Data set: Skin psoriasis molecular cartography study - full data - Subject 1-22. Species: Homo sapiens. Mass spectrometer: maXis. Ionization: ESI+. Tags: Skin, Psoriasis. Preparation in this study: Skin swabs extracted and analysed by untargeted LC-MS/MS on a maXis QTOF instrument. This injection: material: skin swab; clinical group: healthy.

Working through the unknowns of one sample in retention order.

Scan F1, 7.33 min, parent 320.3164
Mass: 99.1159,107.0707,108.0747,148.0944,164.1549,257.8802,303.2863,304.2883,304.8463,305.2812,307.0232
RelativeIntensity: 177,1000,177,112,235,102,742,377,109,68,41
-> The ion is C18H42NO3+. This scan alone may not settle the call.

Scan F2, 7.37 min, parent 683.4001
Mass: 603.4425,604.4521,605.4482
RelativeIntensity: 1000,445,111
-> Neutral losses: SO3 to 603.4425. Likely formula C31H64O12S ([M+Na]+, ion C31H64NaO12S+).
Ranked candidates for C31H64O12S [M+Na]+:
- CCCCCCCCCCCCCCCOCCOCCOCCOCCOCCOCCOCCOCCOS(=O)(=O)O (in silico), p=19%
- something else, p=81%

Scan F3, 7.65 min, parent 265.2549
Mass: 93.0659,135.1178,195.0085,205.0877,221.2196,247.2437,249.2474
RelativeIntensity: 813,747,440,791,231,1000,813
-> Neutral losses: H2O to 247.2437. By mass alone: 135.1178 C10H15+.

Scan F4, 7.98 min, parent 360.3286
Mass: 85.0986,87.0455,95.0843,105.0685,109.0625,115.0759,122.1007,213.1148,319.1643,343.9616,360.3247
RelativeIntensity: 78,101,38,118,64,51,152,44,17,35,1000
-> Ion formula probably C24H42NO+. This scan alone may not settle the call.

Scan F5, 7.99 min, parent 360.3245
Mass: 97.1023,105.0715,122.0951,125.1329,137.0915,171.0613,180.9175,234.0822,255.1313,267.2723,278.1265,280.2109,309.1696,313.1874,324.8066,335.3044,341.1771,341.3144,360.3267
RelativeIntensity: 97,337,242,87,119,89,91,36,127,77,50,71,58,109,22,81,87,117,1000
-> Ion formula probably C24H42NO+.

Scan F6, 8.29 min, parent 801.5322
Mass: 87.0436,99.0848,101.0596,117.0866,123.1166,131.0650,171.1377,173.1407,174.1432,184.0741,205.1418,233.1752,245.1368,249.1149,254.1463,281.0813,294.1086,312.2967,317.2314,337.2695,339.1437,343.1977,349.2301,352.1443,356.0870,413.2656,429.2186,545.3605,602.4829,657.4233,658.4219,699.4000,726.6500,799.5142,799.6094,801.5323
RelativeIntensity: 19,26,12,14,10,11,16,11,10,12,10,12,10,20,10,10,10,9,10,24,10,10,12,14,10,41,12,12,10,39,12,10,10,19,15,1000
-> By mass alone: 123.1166 C9H15+, 87.0436 C4H7O2+.
